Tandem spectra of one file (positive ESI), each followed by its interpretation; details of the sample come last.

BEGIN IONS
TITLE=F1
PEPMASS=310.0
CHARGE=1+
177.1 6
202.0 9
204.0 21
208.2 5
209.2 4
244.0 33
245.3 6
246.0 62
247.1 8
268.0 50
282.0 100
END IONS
Reads as inorganic or metal-containing ion. A better scan would help confirm this. Retention time: 5.0 min. Collision energy 35.

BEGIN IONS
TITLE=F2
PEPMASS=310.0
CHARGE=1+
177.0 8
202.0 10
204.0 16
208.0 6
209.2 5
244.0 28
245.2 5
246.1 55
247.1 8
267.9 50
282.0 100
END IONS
Reads as inorganic or metal-containing ion. Retention time: 5.0 min. Collision energy 35.

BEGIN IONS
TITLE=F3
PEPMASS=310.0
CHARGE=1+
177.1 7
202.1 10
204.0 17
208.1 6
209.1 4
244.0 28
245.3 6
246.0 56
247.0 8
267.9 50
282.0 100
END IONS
Reads as inorganic or metal-containing ion. A better scan would help confirm this. Retention time: 5.1 min. Collision energy 35.

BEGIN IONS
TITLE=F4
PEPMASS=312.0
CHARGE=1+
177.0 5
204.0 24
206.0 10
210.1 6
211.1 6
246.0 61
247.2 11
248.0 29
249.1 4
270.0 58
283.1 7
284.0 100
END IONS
Reads as inorganic or metal-containing ion. A better scan would help confirm this. Retention time: 5.1 min. Collision energy 35.

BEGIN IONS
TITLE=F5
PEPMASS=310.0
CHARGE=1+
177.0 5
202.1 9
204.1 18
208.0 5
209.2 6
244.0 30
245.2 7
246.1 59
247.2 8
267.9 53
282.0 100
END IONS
Reads as inorganic or metal-containing ion. A better scan would help confirm this. Retention time: 5.1 min. Collision energy 35.

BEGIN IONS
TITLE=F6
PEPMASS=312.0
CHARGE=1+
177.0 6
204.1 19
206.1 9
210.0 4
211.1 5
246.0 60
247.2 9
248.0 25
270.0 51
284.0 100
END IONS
Reads as inorganic or metal-containing ion. A better scan would help confirm this. Retention time: 5.1 min. Collision energy 35.

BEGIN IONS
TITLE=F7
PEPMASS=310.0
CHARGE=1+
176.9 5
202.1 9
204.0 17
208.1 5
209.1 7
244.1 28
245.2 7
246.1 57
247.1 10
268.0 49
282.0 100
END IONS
Reads as inorganic or metal-containing ion. A better scan would help confirm this. Retention time: 5.1 min. Collision energy 35.

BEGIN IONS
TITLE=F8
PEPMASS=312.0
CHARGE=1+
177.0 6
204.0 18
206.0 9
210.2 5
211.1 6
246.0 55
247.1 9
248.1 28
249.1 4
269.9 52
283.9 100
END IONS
Reads as inorganic or metal-containing ion. A better scan would help confirm this. Retention time: 5.1 min. Collision energy 35.

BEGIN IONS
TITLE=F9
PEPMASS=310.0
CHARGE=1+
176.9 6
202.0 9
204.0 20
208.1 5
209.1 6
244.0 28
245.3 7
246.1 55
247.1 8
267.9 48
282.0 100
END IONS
Reads as inorganic or metal-containing ion. A better scan would help confirm this. Retention time: 5.1 min. Collision energy 35.

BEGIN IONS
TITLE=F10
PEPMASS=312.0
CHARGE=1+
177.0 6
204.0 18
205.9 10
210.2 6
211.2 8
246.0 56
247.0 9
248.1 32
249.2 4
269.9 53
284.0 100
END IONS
Reads as inorganic or metal-containing ion. A better scan would help confirm this. Retention time: 5.2 min. Collision energy 35.

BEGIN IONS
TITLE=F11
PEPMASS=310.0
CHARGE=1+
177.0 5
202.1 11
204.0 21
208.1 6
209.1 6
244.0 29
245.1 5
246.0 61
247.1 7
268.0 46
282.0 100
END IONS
Reads as inorganic or metal-containing ion. A better scan would help confirm this. Retention time: 5.2 min. Collision energy 35.

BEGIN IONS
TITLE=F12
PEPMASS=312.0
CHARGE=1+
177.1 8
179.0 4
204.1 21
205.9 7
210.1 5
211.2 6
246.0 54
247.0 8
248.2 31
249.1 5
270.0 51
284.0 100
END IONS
Reads as inorganic or metal-containing ion. A better scan would help confirm this. Retention time: 5.2 min. Collision energy 35.

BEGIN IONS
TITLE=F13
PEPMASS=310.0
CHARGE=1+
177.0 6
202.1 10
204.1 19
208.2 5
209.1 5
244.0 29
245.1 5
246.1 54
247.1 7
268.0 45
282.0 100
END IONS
Reads as inorganic or metal-containing ion. A better scan would help confirm this. Retention time: 5.2 min. Collision energy 35.

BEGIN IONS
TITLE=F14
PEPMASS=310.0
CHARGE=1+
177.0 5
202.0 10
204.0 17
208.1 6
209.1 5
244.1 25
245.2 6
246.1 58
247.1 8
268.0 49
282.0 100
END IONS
Reads as inorganic or metal-containing ion. A better scan would help confirm this. Retention time: 5.2 min. Collision energy 35.

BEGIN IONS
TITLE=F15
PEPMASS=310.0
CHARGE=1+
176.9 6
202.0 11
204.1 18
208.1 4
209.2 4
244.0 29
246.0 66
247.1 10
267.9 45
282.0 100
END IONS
Reads as inorganic or metal-containing ion. A better scan would help confirm this. Retention time: 5.2 min. Collision energy 35.

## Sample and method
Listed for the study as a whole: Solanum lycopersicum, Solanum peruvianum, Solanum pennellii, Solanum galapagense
Instrument: LTQ-FT (Thermo Fisher Scientific)
Sample metadata: cultivar: LA1777; organism: Solanum habrochaites; tissue: fruit
Dataset: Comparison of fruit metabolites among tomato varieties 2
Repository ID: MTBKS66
